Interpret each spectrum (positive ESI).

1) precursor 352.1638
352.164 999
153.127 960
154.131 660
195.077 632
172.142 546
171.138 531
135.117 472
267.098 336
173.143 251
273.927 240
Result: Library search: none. No confident formula. By mass alone: 171.138 C10H19O2+, 153.127 C10H17O+, 135.117 C10H15+.

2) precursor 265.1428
265.143 999 C15H21O4+ precursor
247.132 472 C15H19O3+
248.136 102
Result: C15H21O4+; most likely C15H20O4 as [M+H]+. No structure assigned. Estimated probability 0.76.
Chance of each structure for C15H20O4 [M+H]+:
- Gamma-CEHC, Cc1c(O)cc2c(c1C)OC(C)(CCC(=O)O)CC2 (13%)
- other (87%)

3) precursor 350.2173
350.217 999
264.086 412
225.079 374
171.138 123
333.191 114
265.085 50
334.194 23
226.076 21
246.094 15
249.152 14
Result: Composition C16H32NO7+; not identified further. This scan alone may not settle the call.

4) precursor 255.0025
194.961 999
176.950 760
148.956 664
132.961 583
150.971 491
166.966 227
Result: Reads as inorganic or metal-containing ion. Estimated probability 0.65.

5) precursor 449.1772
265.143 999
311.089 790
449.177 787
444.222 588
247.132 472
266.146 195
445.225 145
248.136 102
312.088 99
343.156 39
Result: Composition C21H30NaO9+; not identified further. This ion alone may not settle the call.

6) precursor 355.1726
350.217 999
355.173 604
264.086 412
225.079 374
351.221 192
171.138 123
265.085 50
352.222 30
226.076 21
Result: Composition C16H28NaO7+; not identified further. This ion alone may not settle the call. Some main peaks are unassigned, so the spectrum may be mixed.

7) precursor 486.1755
486.176 999 C25H28NO9+ precursor
254.081 581 C15H12NO3+
210.091 523 C14H12NO+
Result: Tentative composition C25H28NO9+. This scan alone may not settle the call. Estimated probability 0.87.

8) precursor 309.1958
164.107 999 C10H14NO+
309.196 158 C20H25N2O+ precursor
184.620 40
165.110 34
Result: [M+H-H2O]+ of C20H26N2O2; a weak lead is hydroquinidine, CCC1CN2CCC1CC2C(O)c1ccnc2ccc(OC)cc12 or something close to it. This ion alone may not settle the call. Estimated probability 0.58.

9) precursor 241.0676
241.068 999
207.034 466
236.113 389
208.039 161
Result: Reads as inorganic or metal-containing ion. This scan alone may not settle the call. Estimated probability 0.78.

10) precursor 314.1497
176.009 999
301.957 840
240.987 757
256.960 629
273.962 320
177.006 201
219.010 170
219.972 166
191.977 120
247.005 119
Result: Tentative composition C17H20N3O3+. Some main peaks are unassigned, so the spectrum may be mixed.

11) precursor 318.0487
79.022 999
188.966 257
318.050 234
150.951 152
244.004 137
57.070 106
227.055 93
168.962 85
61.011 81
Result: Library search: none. Ranked ion formulas (unconfirmed): C8H16NO10S+ 0.16.

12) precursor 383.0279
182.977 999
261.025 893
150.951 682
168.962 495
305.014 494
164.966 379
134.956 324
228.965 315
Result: Reads as inorganic or metal-containing ion. Estimated probability 0.80.

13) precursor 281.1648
281.165 999 C18H21N2O+ precursor
130.065 653 C9H8N+
180.984 263
82.065 191 C5H8N+
110.096 184 C7H12N+
156.044 159 C10H6NO+
Result: C18H21N2O+; most likely C18H20N2O as [M+H]+. No structure assigned. Estimated probability 0.74.
Chance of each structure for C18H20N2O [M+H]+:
- N-(1H-indol-4-ylmethyl)-2-(4-methoxyphenyl)ethanamine, COc1ccc(CCNCc2cccc3[nH]ccc23)cc1 (14%)
- N-(1H-indol-3-ylmethyl)-3-phenoxypropan-1-amine, c1ccc(OCCCNCc2c[nH]c3ccccc23)cc1 (5%)
- N-(1H-indol-6-ylmethyl)-2-(4-methoxyphenyl)ethanamine, COc1ccc(CCNCc2ccc3cc[nH]c3c2)cc1 (4%)
- other (77%)

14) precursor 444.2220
265.143 999 C15H21O4+
311.089 790
444.222 588 C21H34NO9+ precursor
247.132 472 C15H19O3+
272.081 232
266.146 195
248.136 102
312.088 99
343.156 39
313.086 29
Result: C21H34NO9+; most likely C21H30O9 as [M+NH4]+. No structure assigned. Class: Prenol lipids. This scan alone may not settle the call. Estimated probability 0.92.

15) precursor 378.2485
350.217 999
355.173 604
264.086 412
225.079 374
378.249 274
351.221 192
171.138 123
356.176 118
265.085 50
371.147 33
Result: Composition C18H36NO7+; not identified further. This scan alone may not settle the call. Some main peaks are unassigned, so the spectrum may be mixed.
